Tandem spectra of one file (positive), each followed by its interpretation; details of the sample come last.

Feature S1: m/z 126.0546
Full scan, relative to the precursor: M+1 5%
[53.0383, 10] [C4H5+ loss of C2H3NO2];[54.0336, 5] [C3H4N+ loss of C3H4O2];[55.0540, 3] [C4H7+ loss of C2HNO2];[56.0492, 8] [C3H6N+ loss of C3H2O2];[56.9645, 18];[70.0647, 5] [C4H8N+ loss of C2O2];[71.0124, 6] [C3H3O2+ loss of C3H5N];[80.0490, 10] [C5H6N+ loss of CH2O2];[81.0331, 11] [C5H5O+ loss of CH3NO];[84.9593, 32];[98.0597, 4] [C5H8NO+ loss of CO];[102.9697, 7];[108.0438, 10] [C6H6NO+ loss of H2O];[126.0544, 100] [C6H8NO2+ precursor]
Interpretation: Ion C6H8NO2+, likely [M+H]+ of C6H7NO2; structure open. Confidence 0.80. Elutes at 550 s. Energy setting: 35.
Chance of each structure for C6H7NO2 [M+H]+: 7-methyl-4H-1,4-oxazepin-5-one, CC1=CC(=O)NC=CO1 (9%); 2-methyl-4H-1,4-oxazepin-5-one, CC1=CNC(=O)C=CO1 (6%); Cc1occc(=O)c1N (in silico) (4%); 2-methyl-1,4-oxazepin-6-ol, CC1=CN=CC(O)=CO1 (3%); Cc1c(N)occc1=O (in silico) (3%); other (75%)

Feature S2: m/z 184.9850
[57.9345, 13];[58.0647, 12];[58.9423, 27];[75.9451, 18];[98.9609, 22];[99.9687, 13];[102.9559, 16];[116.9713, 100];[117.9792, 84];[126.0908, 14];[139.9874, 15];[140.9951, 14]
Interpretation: Reads as inorganic or metal-containing ion. Confidence 0.80. Elutes at 552 s. Energy setting: 35.

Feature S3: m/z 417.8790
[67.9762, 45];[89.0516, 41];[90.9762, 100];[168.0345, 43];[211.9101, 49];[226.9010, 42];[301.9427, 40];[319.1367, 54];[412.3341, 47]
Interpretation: Reads as inorganic or metal-containing ion. This scan alone may not settle the call. Confidence 0.78. Elutes at 552 s. Energy setting: 35.

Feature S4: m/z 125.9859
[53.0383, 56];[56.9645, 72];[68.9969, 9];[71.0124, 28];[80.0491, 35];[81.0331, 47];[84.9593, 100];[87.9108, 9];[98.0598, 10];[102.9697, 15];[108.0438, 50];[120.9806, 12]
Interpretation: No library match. No confident formula. The spectrum may be mixed. Elutes at 551 s. Energy setting: 35.

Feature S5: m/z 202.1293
[70.0647, 100] [C4H8N+];[98.0595, 81] [C5H8NO+];[102.0908, 27] [C5H12NO+];[112.0863, 25] [C5H10N3+ loss of C2H6N2O2];[115.0860, 55] [C5H11N2O+ loss of C2H5N3O];[121.8551, 23];[140.0820, 24] [C6H10N3O+ loss of CH6N2O];[140.9721, 22];[143.0809, 45] [C6H11N2O2+ loss of CH5N3];[180.1274, 21];[202.1288, 60] [C7H16N5O2+ precursor]
Interpretation: Ion C7H16N5O2+, likely [M+H]+ of C7H15N5O2; structure open. Class: Carboxylic acids and derivatives. Confidence 0.72. The spectrum may be mixed. Elutes at 552 s. Energy setting: 35.
Chance of each structure for C7H15N5O2 [M+H]+: NC(N)=NCCCC(N)C(=O)NC=O (in silico) (15%); 5-(diaminomethylideneamino)-2-formamidopentanamide, NC(=O)C(CCCN=C(N)N)NC=O (in silico) (5%); other (80%)

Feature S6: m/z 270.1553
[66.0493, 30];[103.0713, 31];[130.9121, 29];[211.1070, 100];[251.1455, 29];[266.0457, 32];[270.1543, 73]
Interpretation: Ion formula C11H20N5O3+; adduct and structure open. This scan alone may not settle the call. Elutes at 553 s. Energy setting: 35.

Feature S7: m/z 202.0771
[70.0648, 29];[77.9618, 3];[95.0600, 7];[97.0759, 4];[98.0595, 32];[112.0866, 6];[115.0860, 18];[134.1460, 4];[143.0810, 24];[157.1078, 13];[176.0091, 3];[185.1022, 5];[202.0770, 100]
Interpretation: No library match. No confident formula. The spectrum may be mixed. Elutes at 551 s. Energy setting: 35.

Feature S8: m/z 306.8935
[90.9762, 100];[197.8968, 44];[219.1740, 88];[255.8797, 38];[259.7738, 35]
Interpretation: Reads as inorganic or metal-containing ion. Confidence 0.65. Elutes at 551 s. Energy setting: 35.

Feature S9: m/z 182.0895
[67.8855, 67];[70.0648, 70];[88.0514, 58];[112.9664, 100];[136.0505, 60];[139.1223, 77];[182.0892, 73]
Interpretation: Ion formula C6H13N3NaO2+; adduct and structure open. Another ion of the same compound would help confirm this. Elutes at 550 s. Energy setting: 35.

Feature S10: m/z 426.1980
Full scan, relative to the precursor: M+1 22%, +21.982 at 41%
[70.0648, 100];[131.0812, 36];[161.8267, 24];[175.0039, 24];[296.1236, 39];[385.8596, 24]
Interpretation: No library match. No confident formula. Elutes at 554 s. Energy setting: 35.

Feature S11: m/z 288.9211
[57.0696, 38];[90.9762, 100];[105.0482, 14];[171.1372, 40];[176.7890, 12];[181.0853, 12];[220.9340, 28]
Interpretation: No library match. No confident formula. Elutes at 553 s. Energy setting: 35.

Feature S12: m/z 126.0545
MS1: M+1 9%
[53.0383, 13] [C4H5+ loss of C2H3NO2];[54.0336, 4] [C3H4N+ loss of C3H4O2];[55.0175, 3] [C3H3O+ loss of C3H5NO];[55.0540, 3] [C4H7+ loss of C2HNO2];[56.0493, 5] [C3H6N+ loss of C3H2O2];[56.9645, 17];[65.9172, 2];[71.0125, 4] [C3H3O2+ loss of C3H5N];[80.0491, 12] [C5H6N+ loss of CH2O2];[81.0331, 11] [C5H5O+ loss of CH3NO];[84.9593, 28];[102.9699, 6];[108.0439, 16] [C6H6NO+ loss of H2O];[126.0544, 100] [C6H8NO2+ precursor]
Interpretation: Ion C6H8NO2+, likely [M+H]+ of C6H7NO2; structure open. Confidence 0.79. Elutes at 553 s. Energy setting: 35.
Chance of each structure for C6H7NO2 [M+H]+: 7-methyl-4H-1,4-oxazepin-5-one, CC1=CC(=O)NC=CO1 (9%); 2-methyl-4H-1,4-oxazepin-5-one, CC1=CNC(=O)C=CO1 (6%); Cc1occc(=O)c1N (in silico) (4%); 2-methyl-1,4-oxazepin-6-ol, CC1=CN=CC(O)=CO1 (3%); Cc1c(N)occc1=O (in silico) (3%); other (75%)

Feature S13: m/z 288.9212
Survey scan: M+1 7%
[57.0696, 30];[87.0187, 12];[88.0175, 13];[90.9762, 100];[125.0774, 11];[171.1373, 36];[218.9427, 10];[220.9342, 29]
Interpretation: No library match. No confident formula. Elutes at 549 s. Energy setting: 35.

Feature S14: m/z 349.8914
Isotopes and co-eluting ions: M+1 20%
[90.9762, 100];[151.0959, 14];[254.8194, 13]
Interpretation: Reads as inorganic or metal-containing ion. This scan alone may not settle the call. Confidence 0.78. Elutes at 550 s. Energy setting: 35.

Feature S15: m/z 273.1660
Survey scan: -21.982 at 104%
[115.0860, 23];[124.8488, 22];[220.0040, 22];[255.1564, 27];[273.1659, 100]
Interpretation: Ion formula C10H21N6O3+; adduct and structure open. This scan alone may not settle the call. Elutes at 552 s. Energy setting: 35.

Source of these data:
Species: Homo sapiens
Acquired on: Obitrap ID-X Tribrid
Clinical group: deceased body donor
Material: tibial bone
Method: HILIC, positive ESI, metabolomics
Time: 219 days post-mortem
Decomposition stage: Skeletonised
Data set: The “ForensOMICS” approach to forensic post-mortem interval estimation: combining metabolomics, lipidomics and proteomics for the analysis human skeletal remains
